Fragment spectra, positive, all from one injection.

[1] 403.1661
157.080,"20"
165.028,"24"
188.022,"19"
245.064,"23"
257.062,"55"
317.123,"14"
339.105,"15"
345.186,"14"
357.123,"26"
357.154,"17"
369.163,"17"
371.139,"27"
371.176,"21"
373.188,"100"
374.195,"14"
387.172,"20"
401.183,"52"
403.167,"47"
Losses from the precursor: CH4O to 371.139, C2H6O to 357.123. No confident formula. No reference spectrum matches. tR 129 s.

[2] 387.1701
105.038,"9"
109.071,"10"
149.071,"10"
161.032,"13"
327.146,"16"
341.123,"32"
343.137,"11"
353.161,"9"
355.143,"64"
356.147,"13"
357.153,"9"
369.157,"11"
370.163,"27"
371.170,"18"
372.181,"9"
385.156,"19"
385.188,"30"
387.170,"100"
Reads as metal adduct ion. tR 130 s.

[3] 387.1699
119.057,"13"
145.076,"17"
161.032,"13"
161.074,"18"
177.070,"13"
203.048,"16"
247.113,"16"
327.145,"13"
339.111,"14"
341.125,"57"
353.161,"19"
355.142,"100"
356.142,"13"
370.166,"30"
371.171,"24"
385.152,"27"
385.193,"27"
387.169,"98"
Reads as metal adduct ion. tR 131 s.

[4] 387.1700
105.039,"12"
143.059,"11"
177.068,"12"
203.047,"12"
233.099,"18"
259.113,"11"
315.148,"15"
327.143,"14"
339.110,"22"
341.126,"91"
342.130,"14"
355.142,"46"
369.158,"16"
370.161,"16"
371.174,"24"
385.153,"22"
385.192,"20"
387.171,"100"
Losses from the precursor: H2O to 369.158, C2H6O to 341.126. No confident formula. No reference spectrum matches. tR 133 s.

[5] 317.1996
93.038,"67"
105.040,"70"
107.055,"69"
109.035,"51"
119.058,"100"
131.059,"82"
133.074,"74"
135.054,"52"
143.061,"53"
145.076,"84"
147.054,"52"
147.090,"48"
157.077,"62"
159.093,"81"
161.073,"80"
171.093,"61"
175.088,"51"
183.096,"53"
No confident formula. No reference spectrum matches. tR 133 s.

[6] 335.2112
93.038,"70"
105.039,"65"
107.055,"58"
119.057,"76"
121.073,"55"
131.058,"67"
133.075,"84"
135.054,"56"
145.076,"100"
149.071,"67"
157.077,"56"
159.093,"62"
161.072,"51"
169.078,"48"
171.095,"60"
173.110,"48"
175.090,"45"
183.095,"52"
No confident formula. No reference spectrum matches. tR 134 s.

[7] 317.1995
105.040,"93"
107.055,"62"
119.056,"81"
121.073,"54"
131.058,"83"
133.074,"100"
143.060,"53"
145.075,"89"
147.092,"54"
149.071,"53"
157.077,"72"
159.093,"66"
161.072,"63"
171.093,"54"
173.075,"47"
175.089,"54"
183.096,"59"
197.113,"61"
No confident formula. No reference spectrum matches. tR 134 s.

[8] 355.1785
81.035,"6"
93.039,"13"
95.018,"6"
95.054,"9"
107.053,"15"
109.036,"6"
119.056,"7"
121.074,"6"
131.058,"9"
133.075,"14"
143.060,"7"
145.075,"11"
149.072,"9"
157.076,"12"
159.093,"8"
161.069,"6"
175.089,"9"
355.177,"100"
No confident formula. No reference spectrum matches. tR 137 s.

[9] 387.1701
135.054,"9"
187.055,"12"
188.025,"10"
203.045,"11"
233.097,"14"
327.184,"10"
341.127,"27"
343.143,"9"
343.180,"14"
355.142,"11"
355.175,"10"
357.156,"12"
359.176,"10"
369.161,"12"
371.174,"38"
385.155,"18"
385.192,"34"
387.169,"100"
Losses from the precursor: CO to 359.176, CO2 to 343.180, C2H6O to 341.127. No confident formula. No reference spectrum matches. tR 138 s.

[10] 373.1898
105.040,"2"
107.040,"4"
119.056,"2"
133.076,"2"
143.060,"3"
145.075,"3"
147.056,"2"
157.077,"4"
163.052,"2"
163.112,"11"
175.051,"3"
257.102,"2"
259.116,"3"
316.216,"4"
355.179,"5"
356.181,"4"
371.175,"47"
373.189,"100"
Losses from the precursor: H2O to 355.179. Small ions: 163.112 C11H15O+. No confident formula. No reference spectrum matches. tR 139 s.

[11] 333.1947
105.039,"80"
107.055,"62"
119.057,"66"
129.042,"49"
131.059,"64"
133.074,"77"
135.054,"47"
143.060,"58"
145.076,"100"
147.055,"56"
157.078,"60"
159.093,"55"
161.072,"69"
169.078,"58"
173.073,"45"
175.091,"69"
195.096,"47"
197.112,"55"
No confident formula. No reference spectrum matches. tR 139 s.

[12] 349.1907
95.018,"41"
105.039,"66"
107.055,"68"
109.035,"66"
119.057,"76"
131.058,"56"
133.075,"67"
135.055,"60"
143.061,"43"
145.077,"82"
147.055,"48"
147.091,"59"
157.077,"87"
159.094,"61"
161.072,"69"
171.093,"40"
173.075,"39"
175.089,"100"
No confident formula. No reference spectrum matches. tR 140 s.

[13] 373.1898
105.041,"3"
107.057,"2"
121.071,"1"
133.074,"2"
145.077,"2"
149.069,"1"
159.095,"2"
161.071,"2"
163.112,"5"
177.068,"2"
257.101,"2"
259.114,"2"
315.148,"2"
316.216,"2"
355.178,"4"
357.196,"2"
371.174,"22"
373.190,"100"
Losses from the precursor: H2O to 355.178. Small ions: 163.112 C11H15O+. No confident formula. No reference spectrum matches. tR 141 s.

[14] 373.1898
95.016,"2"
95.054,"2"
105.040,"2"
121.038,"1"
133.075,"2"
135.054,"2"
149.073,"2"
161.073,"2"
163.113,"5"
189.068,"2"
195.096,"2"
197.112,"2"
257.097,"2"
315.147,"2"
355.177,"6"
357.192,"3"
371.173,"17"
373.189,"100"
No confident formula. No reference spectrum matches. tR 142 s.

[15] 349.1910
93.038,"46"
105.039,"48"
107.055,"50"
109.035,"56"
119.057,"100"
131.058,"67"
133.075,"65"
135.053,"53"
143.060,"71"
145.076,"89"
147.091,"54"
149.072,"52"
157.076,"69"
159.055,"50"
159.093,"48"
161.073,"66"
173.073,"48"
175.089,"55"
No confident formula. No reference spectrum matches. tR 143 s.

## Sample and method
Organism or sample type: Sarcophyton trocheliophorum
Mass spectrometer: maXis
Study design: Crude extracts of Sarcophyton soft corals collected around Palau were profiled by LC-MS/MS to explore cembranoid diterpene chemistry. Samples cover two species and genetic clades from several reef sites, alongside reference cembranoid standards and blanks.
Sample metadata: setting: West Channel; material: soft coral crude extract; latitude and longitude as deposited: 7.54 N, 134.47 E; extract: dichloromethane-methanol (1:1); method: C18 reverse phase, ESI positive, maXis
Dataset: Sarcophyton coral samples from Palau
Accession: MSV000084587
